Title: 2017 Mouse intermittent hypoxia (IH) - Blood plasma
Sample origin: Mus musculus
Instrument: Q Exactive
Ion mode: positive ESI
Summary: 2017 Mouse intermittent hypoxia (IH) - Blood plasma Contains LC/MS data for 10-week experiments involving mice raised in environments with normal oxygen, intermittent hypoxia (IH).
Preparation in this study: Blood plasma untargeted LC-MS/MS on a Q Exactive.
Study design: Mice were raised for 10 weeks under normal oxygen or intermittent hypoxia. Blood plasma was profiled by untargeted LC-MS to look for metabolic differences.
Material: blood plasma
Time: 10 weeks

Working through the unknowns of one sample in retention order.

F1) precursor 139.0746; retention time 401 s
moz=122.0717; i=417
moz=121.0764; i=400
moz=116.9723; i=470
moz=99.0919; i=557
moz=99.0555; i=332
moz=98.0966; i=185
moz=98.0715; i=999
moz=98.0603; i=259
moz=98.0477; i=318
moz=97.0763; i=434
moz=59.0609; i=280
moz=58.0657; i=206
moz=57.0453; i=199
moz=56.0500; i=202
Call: Low-mass fragments fit 122.0717 C6H8N3+, 99.0555 C4H7N2O+, 98.0715 C4H8N3+, 98.0603 C5H8NO+, 97.0763 C5H9N2+, 59.0609 C2H7N2+, 58.0657 C3H8N+.

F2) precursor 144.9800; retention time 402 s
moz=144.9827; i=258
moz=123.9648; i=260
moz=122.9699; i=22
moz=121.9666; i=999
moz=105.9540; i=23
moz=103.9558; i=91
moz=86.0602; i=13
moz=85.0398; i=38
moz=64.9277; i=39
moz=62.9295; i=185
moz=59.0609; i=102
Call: Reads as inorganic or metal-containing ion. A better scan would help confirm this. (p = 0.70)

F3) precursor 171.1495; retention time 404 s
moz=171.1496; i=723; annotation=C9H19N2O+ (precursor)
moz=130.0617; i=202
moz=128.1437; i=71; annotation=C8H18N+ (loss of HNCO)
moz=113.0712; i=65; annotation=C5H9N2O+ (loss of C4H10)
moz=112.0761; i=70; annotation=C6H10NO+ (loss of C3H9N)
moz=101.1157; i=78
moz=101.0712; i=93; annotation=C4H9N2O+ (loss of C5H10)
moz=100.1123; i=999; annotation=C6H14N+ (loss of C3H5NO)
moz=90.9768; i=571
moz=89.0711; i=559; annotation=C3H9N2O+ (loss of C6H10)
moz=85.0763; i=80; annotation=C4H9N2+ (loss of C5H10O)
moz=83.0858; i=94; annotation=C6H11+ (loss of C3H8N2O)
moz=72.0448; i=413; annotation=C3H6NO+ (loss of C6H13N)
moz=59.0609; i=187; annotation=C2H7N2+
Call: Likely formula C9H18N2O ([M+H]+, ion C9H19N2O+). (p = 0.86)

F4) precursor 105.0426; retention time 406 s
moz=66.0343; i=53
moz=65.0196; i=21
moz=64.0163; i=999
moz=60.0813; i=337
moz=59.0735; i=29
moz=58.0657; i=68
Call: Low-mass fragments fit 66.0343 C4H4N+.

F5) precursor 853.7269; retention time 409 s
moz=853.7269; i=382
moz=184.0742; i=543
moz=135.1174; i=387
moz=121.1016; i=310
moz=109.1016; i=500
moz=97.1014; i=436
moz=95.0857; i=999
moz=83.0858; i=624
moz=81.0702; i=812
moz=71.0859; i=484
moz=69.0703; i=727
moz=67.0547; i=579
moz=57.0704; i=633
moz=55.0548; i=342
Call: Low-mass fragments fit 135.1174 C10H15+, 121.1016 C9H13+, 109.1016 C8H13+, 97.1014 C7H13+, 95.0857 C7H11+, 83.0858 C6H11+, 81.0702 C6H9+, 71.0859 C5H11+, 69.0703 C5H9+, 67.0547 C5H7+, 57.0704 C4H9+, 55.0548 C4H7+.

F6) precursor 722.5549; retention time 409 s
moz=722.5558; i=999; annotation=C40H77NNaO8+ (precursor)
moz=664.4667; i=82
moz=540.4783; i=158; annotation=C34H63NNaO2+
moz=147.1205; i=108
moz=146.9823; i=182
moz=109.1017; i=50; annotation=C8H13+
moz=95.0857; i=124; annotation=C7H11+
moz=91.9128; i=40
moz=91.0575; i=114
moz=86.0967; i=214; annotation=C5H12N+
moz=83.0858; i=42; annotation=C6H11+
moz=81.0703; i=90; annotation=C6H9+
moz=69.0703; i=42; annotation=C5H9+
moz=67.0547; i=42; annotation=C5H7+
Call: A weak lead: HexCer 34:1;O2, C40H77NO8, [M+Na]+. This ion alone may not settle the call. (p = 0.69)

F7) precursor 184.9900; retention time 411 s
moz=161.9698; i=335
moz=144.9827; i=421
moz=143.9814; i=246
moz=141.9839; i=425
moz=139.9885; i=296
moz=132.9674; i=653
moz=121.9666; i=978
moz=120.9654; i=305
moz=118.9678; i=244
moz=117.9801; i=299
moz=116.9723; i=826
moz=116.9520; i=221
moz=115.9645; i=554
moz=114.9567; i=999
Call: Reads as inorganic or metal-containing ion. (p = 0.80)

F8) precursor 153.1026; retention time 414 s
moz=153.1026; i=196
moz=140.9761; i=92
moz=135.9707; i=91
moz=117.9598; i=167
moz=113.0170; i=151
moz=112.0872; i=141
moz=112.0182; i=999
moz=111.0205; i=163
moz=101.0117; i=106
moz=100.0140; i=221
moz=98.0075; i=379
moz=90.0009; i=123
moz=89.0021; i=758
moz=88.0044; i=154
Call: Low-mass fragments fit 112.0872 C5H10N3+.

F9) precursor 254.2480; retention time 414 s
moz=254.2482; i=999; annotation=C16H32NO+ (precursor)
moz=213.2414; i=82
moz=212.2380; i=453; annotation=C14H30N+ (loss of C2H2O)
moz=125.1332; i=62; annotation=C9H17+
moz=118.9720; i=123
moz=111.1172; i=140; annotation=C8H15+
moz=97.1014; i=178; annotation=C7H13+
moz=85.1014; i=59; annotation=C6H13+
moz=83.0858; i=335; annotation=C6H11+
moz=71.0859; i=69; annotation=C5H11+
moz=69.0703; i=372; annotation=C5H9+
moz=60.0449; i=295; annotation=C2H6NO+
moz=57.0704; i=184; annotation=C4H9+
moz=55.0548; i=103; annotation=C4H7+
Call: Likely formula C16H31NO ([M+H]+, ion C16H32NO+). (p = 0.80)

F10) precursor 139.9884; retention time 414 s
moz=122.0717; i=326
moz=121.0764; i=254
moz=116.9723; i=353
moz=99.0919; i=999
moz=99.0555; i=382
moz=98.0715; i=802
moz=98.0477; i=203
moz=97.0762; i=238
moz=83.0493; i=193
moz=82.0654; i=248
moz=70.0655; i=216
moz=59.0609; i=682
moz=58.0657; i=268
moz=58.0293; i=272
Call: No confident match or formula.

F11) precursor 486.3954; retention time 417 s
moz=444.3847; i=284; annotation=C29H50NO2+ (loss of C2H2O)
moz=430.3808; i=553; annotation=C29H50O2+•
moz=429.3734; i=210; annotation=C29H49O2+ (loss of C2H3NO)
moz=205.1232; i=139; annotation=C13H17O2+
moz=180.1025; i=659; annotation=C10H14NO2+
moz=177.0916; i=140; annotation=C11H13O2+
moz=165.0914; i=999; annotation=C10H13O2+
moz=164.0834; i=176; annotation=C10H12O2+•
moz=164.0708; i=384; annotation=C9H10NO2+
moz=163.1120; i=179; annotation=C11H15O+
moz=138.0920; i=299; annotation=C8H12NO+
moz=71.0859; i=217; annotation=C5H11+
moz=59.0609; i=852
moz=57.0704; i=211; annotation=C4H9+
Call: Likely formula C31H51NO3 ([M+H]+, ion C31H52NO3+). (p = 0.72)

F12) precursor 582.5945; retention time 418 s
moz=538.5410; i=60
moz=537.5378; i=128; annotation=C34H69N2O2+ (loss of C2H7N)
moz=310.3105; i=13
moz=300.3095; i=57
moz=299.3061; i=267; annotation=C18H39N2O+
moz=284.2863; i=11
moz=283.2829; i=203
moz=282.2796; i=999; annotation=C18H36NO+
moz=281.2955; i=360; annotation=C18H37N2+
moz=254.2480; i=11
Call: [M+NH4]+ of C36H72N2O2; probably N-[2-(hexadecanoylamino)ethyl]octadecanamide, CCCCCCCCCCCCCCCCCC(=O)NCCNC(=O)CCCCCCCCCCCCCCC or a near isomer. (p = 0.72).
Structure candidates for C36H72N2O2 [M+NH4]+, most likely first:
- 0.72 N-[2-(hexadecanoylamino)ethyl]octadecanamide, CCCCCCCCCCCCCCCCCC(=O)NCCNC(=O)CCCCCCCCCCCCCCC
- 0.28 none of these

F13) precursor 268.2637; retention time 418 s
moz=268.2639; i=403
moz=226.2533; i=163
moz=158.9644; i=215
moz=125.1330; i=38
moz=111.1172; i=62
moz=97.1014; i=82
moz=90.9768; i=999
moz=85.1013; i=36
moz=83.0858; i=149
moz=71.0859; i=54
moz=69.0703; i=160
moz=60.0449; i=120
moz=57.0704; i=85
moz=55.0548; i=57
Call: Ion formula probably C17H34NO+. Some main peaks are unassigned, so the spectrum may be mixed.

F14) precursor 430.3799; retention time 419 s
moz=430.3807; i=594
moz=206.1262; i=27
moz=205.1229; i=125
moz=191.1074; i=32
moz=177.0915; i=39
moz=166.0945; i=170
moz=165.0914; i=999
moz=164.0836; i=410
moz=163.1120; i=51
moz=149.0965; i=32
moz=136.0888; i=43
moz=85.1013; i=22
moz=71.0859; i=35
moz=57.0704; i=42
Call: Low-mass fragments fit 163.1120 C11H15O+. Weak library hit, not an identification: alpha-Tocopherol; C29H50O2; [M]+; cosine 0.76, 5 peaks.

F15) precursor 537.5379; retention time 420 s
moz=537.5374; i=34; annotation=C34H69N2O2+ (precursor)
moz=300.3093; i=48
moz=299.3059; i=224; annotation=C18H39N2O+
moz=284.2860; i=12
moz=283.2827; i=208
moz=282.2794; i=999; annotation=C18H36NO+
moz=281.2954; i=300; annotation=C18H37N2+
moz=254.2480; i=11
moz=61.0764; i=10
Call: [M+H]+ of C34H68N2O2; a weak lead is N-[2-(hexadecanoylamino)ethyl]hexadecanamide, CCCCCCCCCCCCCCCC(=O)NCCNC(=O)CCCCCCCCCCCCCCC or something close to it. Likely class: Fatty Acyls. (p = 0.68).
Structure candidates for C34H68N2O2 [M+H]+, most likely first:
- 0.68 N-[2-(hexadecanoylamino)ethyl]hexadecanamide, CCCCCCCCCCCCCCCC(=O)NCCNC(=O)CCCCCCCCCCCCCCC
- 0.32 none of these

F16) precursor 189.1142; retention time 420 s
moz=189.1141; i=999; annotation=C10H13N4+ (precursor)
moz=173.0827; i=171; annotation=C9H9N4+ (loss of CH4)
moz=172.0873; i=300; annotation=C10H10N3+ (loss of NH3)
moz=150.1030; i=71; annotation=C8H12N3+ (loss of C2HN)
moz=149.1078; i=83; annotation=C9H13N2+ (loss of CN2)
moz=149.0826; i=266; annotation=C7H9N4+ (loss of C3H4)
moz=149.0717; i=99
moz=148.0874; i=389; annotation=C8H10N3+ (loss of C2H3N)
moz=143.1185; i=206
moz=121.9666; i=158
moz=108.0559; i=90; annotation=C5H6N3+ (loss of C5H7N)
moz=107.0607; i=115; annotation=C6H7N2+ (loss of C4H6N2)
moz=84.0446; i=409
moz=60.0813; i=164
Call: Ion formula probably C10H13N4+. This ion alone may not settle the call. (p = 0.59)

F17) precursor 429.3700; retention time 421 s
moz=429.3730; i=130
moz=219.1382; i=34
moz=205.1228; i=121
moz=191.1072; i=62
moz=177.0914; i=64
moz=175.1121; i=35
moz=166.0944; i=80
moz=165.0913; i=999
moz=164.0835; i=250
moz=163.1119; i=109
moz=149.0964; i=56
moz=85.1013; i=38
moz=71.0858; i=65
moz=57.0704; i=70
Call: Low-mass fragments fit 163.1119 C11H15O+, 149.0964 C10H13O+, 71.0858 C5H11+, 57.0704 C4H9+.

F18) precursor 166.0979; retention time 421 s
moz=166.0979; i=573; annotation=C8H12N3O+ (precursor)
moz=149.0826; i=104
moz=149.0714; i=51; annotation=C8H9N2O+ (loss of NH3)
moz=148.0874; i=125; annotation=C8H10N3+ (loss of H2O)
moz=126.1030; i=57
moz=126.0667; i=110; annotation=C5H8N3O+ (loss of C3H4)
moz=125.1078; i=50
moz=125.0898; i=105
moz=125.0827; i=820
moz=125.0715; i=164; annotation=C6H9N2O+ (loss of C2H3N)
moz=124.0875; i=999; annotation=C6H10N3+ (loss of C2H2O)
moz=109.0764; i=45; annotation=C6H9N2+ (loss of C2H3NO)
moz=83.0606; i=223; annotation=C4H7N2+ (loss of C4H5NO)
moz=59.0609; i=89; annotation=C2H7N2+
Call: Likely formula C8H11N3O ([M+H]+, ion C8H12N3O+). (p = 0.88).
Structure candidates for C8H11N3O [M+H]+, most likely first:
- 0.09 N-(2,5-dimethylpyrimidin-4-yl)acetamide, CC(=O)Nc1nc(C)ncc1C (in silico)
- 0.04 CC(=O)Nc1cnc(C)nc1C (in silico)
- 0.04 CC(=O)Nc1nc(C)cnc1C (in silico)
- 0.83 none of these

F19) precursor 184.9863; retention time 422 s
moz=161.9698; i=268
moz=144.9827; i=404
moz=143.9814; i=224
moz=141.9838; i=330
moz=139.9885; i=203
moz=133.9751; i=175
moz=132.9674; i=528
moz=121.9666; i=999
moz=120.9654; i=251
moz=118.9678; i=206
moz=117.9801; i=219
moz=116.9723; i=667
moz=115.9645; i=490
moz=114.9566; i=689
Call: Reads as inorganic or metal-containing ion. (p = 0.80)

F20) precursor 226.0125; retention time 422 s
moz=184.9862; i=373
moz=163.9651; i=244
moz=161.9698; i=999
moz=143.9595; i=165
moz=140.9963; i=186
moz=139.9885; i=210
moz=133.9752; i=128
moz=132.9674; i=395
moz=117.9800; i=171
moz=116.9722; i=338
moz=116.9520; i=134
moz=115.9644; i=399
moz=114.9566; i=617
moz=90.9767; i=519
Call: Reads as inorganic or metal-containing ion. (p = 0.80)

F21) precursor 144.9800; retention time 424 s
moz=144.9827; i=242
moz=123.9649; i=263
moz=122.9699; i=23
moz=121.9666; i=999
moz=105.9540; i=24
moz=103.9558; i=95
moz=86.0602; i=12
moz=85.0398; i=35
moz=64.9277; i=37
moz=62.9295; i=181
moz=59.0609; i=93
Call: Reads as inorganic or metal-containing ion. A better scan would help confirm this. (p = 0.66)

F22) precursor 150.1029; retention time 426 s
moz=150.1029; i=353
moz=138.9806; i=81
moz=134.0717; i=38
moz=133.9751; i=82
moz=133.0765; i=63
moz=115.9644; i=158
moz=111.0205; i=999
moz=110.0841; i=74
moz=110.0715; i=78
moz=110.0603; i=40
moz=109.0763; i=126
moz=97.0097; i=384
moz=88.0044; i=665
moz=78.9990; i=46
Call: Ion formula probably C8H12N3+. This ion alone may not settle the call. Some main peaks are unassigned, so the spectrum may be mixed.

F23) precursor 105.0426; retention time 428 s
moz=105.0449; i=11
moz=88.0758; i=10
moz=66.0343; i=61; annotation=C4H4N+ (loss of H2NNa)
moz=65.0195; i=25
moz=64.0162; i=999; annotation=C2H3NNa+ (loss of C2H3N)
moz=61.0846; i=21
moz=60.0813; i=313
moz=59.0735; i=26
moz=58.0657; i=58
Call: Ion formula probably C4H6N2Na+. A better scan would help confirm this. (p = 0.70)

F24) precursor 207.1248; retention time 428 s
moz=207.1245; i=553; annotation=C10H15N4O+ (precursor)
moz=190.0982; i=323; annotation=C10H12N3O+ (loss of NH3)
moz=167.0931; i=348; annotation=C7H11N4O+ (loss of C3H4)
moz=166.1092; i=225
moz=166.0980; i=740; annotation=C8H12N3O+ (loss of C2H3N)
moz=165.1139; i=897; annotation=C8H13N4+ (loss of C2H2O)
moz=150.1029; i=309; annotation=C8H12N3+ (loss of C2H3NO)
moz=149.0714; i=410; annotation=C8H9N2O+ (loss of C2H6N2)
moz=148.0875; i=349; annotation=C8H10N3+ (loss of C2H5NO)
moz=133.9752; i=324
moz=125.0827; i=233; annotation=C5H9N4+ (loss of C5H6O)
moz=124.0875; i=496; annotation=C6H10N3+ (loss of C4H5NO)
moz=117.9599; i=310
moz=115.9645; i=999
Call: Ion formula probably C10H15N4O+. This ion alone may not settle the call. (p = 0.75)

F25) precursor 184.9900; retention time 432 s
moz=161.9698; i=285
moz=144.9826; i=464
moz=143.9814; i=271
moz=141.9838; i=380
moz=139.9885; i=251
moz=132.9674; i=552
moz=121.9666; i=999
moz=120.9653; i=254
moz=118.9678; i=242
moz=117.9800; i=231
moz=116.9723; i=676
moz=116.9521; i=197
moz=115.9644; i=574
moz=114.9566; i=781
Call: Reads as inorganic or metal-containing ion. (p = 0.80)

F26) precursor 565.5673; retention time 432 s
moz=565.5673; i=66; annotation=C36H73N2O2+ (precursor)
moz=328.3406; i=48
moz=327.3373; i=218; annotation=C20H43N2O+
moz=312.3176; i=15
moz=311.3141; i=218
moz=310.3109; i=906; annotation=C20H40NO+
moz=309.3268; i=291; annotation=C20H41N2+
moz=300.3095; i=48
moz=299.3061; i=229; annotation=C18H39N2O+
moz=284.2861; i=10
moz=283.2829; i=199
moz=282.2795; i=999; annotation=C18H36NO+
moz=281.2955; i=305; annotation=C18H37N2+
moz=61.0765; i=21
Call: [M+H]+ of C36H72N2O2; probably N-[2-(hexadecanoylamino)ethyl]octadecanamide, CCCCCCCCCCCCCCCCCC(=O)NCCNC(=O)CCCCCCCCCCCCCCC or a near isomer. (p = 0.73).
Structure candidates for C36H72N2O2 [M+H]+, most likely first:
- 0.73 N-[2-(hexadecanoylamino)ethyl]octadecanamide, CCCCCCCCCCCCCCCCCC(=O)NCCNC(=O)CCCCCCCCCCCCCCC
- 0.27 none of these

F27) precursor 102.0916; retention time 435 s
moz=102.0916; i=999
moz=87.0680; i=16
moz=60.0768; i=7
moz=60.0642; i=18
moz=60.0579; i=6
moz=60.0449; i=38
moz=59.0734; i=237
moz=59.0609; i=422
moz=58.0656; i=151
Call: Ion formula C5H12NO+; adduct and structure open.

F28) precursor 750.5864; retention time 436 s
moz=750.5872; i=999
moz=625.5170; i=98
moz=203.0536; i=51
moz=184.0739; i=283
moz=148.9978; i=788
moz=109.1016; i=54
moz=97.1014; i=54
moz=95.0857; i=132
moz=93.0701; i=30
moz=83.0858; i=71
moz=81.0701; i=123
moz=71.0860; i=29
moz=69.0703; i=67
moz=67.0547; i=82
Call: Low-mass fragments fit 109.1016 C8H13+, 97.1014 C7H13+, 95.0857 C7H11+, 83.0858 C6H11+, 81.0701 C6H9+, 69.0703 C5H9+, 67.0547 C5H7+.

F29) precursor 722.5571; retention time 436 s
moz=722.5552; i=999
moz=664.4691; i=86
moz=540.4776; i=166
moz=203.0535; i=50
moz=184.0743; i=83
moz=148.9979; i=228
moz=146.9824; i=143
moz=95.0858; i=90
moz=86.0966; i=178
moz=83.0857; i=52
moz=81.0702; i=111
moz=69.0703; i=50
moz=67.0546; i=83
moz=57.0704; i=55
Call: Low-mass fragments fit 95.0858 C7H11+, 86.0966 C5H12N+, 83.0857 C6H11+, 81.0702 C6H9+, 69.0703 C5H9+, 67.0546 C5H7+, 57.0704 C4H9+.
